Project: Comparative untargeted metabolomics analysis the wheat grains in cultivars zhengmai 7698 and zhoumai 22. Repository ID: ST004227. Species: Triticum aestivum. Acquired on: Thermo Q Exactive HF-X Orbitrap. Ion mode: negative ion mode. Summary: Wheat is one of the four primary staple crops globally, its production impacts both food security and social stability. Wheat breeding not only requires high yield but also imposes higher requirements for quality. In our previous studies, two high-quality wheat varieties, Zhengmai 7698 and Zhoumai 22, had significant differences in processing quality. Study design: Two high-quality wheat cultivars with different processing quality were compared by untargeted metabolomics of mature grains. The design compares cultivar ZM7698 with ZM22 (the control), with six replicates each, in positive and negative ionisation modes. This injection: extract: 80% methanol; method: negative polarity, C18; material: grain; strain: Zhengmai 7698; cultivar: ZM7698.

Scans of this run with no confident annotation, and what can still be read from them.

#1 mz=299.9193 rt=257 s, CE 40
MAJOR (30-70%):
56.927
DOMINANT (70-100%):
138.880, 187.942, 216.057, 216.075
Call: Reads as inorganic or metal-containing ion.

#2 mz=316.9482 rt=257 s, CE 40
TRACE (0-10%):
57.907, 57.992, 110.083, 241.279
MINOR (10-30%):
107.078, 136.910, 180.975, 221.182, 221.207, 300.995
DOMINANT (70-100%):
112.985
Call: Reads as inorganic or metal-containing ion. This scan alone may not settle the call.

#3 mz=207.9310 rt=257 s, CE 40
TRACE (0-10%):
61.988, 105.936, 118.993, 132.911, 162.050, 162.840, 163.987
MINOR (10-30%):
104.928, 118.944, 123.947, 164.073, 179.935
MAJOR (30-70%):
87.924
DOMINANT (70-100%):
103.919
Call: Reads as inorganic or metal-containing ion.

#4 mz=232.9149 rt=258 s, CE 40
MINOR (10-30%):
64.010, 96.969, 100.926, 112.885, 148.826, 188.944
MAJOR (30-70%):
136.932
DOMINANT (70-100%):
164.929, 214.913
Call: Reads as inorganic or metal-containing ion. The spectrum may be mixed.

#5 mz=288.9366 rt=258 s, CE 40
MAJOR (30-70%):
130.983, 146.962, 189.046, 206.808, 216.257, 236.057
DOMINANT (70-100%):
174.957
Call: Reads as inorganic or metal-containing ion.

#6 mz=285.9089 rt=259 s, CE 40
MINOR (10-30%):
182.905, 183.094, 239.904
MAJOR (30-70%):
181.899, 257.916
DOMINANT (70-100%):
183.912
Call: Reads as inorganic or metal-containing ion.

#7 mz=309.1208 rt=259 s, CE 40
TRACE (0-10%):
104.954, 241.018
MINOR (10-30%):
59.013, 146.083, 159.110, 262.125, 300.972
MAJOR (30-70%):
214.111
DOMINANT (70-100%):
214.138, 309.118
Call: Best ion formula, uncertain: C12H21O9-. This scan alone may not settle the call. Some main peaks are unassigned, so the spectrum may be mixed.

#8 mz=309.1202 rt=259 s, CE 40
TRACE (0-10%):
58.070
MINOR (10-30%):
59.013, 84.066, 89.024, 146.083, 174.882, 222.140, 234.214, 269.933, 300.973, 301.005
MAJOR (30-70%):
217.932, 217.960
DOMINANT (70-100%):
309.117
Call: Best ion formula, uncertain: C12H21O9-. This scan alone may not settle the call. Some main peaks are unassigned, so the spectrum may be mixed.

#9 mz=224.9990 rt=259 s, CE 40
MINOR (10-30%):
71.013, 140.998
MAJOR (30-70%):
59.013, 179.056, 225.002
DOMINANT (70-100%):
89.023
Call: No confident formula. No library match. The spectrum may be mixed.

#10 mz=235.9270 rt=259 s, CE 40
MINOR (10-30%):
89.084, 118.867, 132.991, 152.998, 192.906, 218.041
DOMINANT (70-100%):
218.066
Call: Reads as inorganic or metal-containing ion. This scan alone may not settle the call.

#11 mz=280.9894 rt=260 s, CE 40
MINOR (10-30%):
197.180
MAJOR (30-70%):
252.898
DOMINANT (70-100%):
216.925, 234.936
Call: Reads as inorganic or metal-containing ion. The spectrum may be mixed.

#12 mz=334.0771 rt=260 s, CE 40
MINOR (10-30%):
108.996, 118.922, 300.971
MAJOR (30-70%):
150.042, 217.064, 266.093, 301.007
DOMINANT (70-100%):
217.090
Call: Best ion formula, uncertain: C11H13N5NaO6-. This ion alone may not settle the call. Some main peaks are unassigned, so the spectrum may be mixed.

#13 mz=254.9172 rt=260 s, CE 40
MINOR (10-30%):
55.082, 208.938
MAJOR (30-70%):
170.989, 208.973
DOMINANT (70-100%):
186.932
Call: Reads as inorganic or metal-containing ion. The spectrum may be mixed.

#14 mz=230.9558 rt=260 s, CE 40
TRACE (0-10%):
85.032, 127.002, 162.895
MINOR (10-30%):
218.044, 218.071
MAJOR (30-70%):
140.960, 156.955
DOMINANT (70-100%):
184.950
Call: Reads as inorganic or metal-containing ion. This scan alone may not settle the call.

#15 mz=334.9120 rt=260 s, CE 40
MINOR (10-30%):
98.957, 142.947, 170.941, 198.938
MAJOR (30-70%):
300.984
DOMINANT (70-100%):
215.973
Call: Reads as inorganic or metal-containing ion.

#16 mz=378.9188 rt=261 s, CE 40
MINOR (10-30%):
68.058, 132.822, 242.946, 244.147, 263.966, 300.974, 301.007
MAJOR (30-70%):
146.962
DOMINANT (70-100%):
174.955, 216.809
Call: Reads as inorganic or metal-containing ion.

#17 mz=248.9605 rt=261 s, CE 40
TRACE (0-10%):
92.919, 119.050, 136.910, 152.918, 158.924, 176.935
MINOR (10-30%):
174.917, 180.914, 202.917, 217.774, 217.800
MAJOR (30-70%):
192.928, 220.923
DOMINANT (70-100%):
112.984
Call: Reads as inorganic or metal-containing ion.

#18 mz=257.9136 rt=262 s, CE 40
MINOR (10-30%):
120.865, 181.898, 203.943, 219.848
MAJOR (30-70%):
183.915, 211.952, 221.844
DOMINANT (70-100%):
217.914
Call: Reads as inorganic or metal-containing ion.

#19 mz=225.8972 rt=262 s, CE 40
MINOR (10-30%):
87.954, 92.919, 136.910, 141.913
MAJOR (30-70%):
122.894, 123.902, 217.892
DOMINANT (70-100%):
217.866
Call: Reads as inorganic or metal-containing ion.

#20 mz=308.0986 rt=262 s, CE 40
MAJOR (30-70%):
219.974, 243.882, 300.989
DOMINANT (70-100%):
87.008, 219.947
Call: Best ion formula, uncertain: C11H18NO9-. This scan alone may not settle the call. Some main peaks are unassigned, so the spectrum may be mixed.

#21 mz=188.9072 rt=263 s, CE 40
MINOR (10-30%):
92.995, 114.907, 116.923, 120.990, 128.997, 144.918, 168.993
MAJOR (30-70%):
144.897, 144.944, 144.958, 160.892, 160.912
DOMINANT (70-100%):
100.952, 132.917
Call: Reads as inorganic or metal-containing ion. The spectrum may be mixed.

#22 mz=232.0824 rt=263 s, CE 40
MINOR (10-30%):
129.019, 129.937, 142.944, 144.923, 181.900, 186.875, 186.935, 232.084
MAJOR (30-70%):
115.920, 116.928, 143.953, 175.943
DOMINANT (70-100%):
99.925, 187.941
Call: Reads as inorganic or metal-containing ion. The spectrum may be mixed.

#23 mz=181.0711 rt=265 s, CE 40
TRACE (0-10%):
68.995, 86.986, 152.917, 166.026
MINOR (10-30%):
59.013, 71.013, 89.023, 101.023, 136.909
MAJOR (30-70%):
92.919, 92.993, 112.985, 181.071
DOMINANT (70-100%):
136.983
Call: No confident formula. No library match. The spectrum may be mixed.

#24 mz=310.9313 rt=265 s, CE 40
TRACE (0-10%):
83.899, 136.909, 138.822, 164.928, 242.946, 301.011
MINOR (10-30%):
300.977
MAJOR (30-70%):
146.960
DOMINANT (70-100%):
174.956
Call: Reads as inorganic or metal-containing ion.

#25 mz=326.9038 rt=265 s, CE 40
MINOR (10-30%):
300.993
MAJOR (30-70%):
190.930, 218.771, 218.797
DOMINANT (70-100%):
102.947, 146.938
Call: Reads as inorganic or metal-containing ion.

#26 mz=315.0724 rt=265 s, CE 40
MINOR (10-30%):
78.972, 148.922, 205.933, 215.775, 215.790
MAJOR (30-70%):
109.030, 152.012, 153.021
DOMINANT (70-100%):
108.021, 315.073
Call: Formula candidates: C12H10F3N4O3- (score 0.12, explains 61%). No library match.

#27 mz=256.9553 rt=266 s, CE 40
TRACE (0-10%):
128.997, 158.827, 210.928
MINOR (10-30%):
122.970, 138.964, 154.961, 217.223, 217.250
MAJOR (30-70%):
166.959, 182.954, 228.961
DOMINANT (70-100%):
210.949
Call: Reads as inorganic or metal-containing ion.

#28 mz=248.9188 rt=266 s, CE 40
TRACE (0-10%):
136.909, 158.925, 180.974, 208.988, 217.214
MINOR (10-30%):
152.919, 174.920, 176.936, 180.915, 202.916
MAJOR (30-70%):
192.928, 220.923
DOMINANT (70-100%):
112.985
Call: Reads as inorganic or metal-containing ion. The spectrum may be mixed.

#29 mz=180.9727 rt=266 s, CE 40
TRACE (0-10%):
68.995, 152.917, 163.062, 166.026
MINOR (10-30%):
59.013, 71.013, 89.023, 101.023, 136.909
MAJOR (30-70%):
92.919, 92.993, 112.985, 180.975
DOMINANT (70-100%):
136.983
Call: Reads as inorganic or metal-containing ion.
